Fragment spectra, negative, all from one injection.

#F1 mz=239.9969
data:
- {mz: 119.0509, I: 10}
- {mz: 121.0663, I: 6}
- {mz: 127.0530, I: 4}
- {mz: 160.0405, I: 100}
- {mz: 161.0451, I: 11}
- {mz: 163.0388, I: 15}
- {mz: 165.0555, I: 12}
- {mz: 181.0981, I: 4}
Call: Mass differences fit SO3 to 160.0405. Ranked ion formulas (unconfirmed): C9H6NO5S-, score 0.25. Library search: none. tR 142 s. CE 15.

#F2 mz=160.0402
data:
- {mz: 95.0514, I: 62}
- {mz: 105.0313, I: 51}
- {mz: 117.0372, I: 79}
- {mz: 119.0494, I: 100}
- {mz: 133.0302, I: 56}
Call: C9H6NO2-; most likely C9H7NO2 as [M-H]-. No structure assigned. Much of the strong signal is not assigned to this ion. tR 142 s. CE 15.

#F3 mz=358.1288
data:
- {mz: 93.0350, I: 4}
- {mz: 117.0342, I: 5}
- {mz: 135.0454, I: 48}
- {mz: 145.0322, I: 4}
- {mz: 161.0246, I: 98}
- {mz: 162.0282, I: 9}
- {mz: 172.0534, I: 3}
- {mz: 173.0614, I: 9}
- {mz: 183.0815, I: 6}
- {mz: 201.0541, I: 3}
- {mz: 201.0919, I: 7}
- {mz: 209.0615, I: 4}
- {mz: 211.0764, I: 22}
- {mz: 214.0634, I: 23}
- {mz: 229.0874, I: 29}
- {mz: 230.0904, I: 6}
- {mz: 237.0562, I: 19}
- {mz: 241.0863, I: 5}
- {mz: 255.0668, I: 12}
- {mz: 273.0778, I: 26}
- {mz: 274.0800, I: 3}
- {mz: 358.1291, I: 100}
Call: Ion formula probably C19H20NO6-. tR 158 s. CE 15.
Assigned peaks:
- 358.1291: C19H20NO6- (precursor)
- 273.0778: C15H13O5- (loss of C4H7NO)
- 255.0668: C15H11O4-
- 241.0863: C15H13O3-
- 237.0562: C15H9O3-
- 229.0874: C14H13O3-
- 211.0764: C14H11O2-
- 209.0615: C14H9O2-
- 201.0919: C13H13O2-
- 183.0815: C13H11O-
- 173.0614: C11H9O2-
- 161.0246: C9H5O3-
- 135.0454: C8H7O2-
- 117.0342: C8H5O-

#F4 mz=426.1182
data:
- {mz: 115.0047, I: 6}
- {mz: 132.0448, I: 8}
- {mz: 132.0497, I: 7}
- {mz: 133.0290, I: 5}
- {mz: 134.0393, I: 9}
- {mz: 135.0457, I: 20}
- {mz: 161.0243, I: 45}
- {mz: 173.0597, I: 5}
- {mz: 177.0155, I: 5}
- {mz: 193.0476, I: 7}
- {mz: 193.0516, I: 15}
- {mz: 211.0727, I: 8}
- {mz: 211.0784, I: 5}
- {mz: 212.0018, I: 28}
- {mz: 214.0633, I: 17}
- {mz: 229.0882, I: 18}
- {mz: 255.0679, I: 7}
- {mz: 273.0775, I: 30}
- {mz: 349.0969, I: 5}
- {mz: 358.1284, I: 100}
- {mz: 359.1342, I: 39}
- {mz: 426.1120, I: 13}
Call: Ranked ion formulas (unconfirmed): C14H24N3O10S-, score 0.20. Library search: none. tR 160 s. CE 15.

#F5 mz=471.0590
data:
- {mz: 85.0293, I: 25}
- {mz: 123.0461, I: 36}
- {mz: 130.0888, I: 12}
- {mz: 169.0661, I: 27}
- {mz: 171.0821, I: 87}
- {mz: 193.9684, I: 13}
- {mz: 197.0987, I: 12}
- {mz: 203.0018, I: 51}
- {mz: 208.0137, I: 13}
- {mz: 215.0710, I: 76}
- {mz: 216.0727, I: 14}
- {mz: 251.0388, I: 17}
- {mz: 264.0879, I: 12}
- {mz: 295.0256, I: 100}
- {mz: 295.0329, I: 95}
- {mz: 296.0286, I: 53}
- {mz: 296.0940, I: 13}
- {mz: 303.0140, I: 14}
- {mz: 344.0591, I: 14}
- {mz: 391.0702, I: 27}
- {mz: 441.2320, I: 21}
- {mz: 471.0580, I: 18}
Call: Mass differences fit C6H8O6 to 295.0256. No formula scored well. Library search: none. tR 172 s. CE 15.

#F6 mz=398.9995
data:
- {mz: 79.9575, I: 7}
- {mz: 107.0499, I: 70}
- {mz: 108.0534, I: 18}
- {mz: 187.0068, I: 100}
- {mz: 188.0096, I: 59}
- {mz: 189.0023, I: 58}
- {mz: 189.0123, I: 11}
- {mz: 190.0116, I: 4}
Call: Ranked ion formulas (unconfirmed): C10H13N2O11P2-, score 0.13; C10H11N2O13S-, score 0.09. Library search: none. tR 180 s. CE 15.

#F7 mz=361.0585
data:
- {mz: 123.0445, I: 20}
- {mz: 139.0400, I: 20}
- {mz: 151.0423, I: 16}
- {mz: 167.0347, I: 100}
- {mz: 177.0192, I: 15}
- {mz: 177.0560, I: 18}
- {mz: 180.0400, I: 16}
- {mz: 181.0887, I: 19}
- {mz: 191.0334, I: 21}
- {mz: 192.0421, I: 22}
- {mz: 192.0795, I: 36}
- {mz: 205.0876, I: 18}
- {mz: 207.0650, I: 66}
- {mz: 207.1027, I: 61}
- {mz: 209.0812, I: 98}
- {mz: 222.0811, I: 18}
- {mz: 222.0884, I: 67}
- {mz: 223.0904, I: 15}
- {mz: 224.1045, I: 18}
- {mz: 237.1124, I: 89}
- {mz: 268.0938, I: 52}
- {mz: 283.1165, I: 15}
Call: No formula scored well. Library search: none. tR 185 s. CE 15.

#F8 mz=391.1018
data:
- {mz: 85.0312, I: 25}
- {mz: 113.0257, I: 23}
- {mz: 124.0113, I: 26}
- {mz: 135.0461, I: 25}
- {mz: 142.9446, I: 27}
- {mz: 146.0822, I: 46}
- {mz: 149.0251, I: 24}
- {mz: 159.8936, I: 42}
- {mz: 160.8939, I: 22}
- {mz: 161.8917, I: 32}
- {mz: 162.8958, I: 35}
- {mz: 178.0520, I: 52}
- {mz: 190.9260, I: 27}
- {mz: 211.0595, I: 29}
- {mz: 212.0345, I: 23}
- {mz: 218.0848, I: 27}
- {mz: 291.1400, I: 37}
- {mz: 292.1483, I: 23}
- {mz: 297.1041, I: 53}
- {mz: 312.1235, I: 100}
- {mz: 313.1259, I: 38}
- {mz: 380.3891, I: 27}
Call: No formula scored well. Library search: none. tR 193 s. CE 15.

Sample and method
Instrument: Waters SYNAPT G2-S
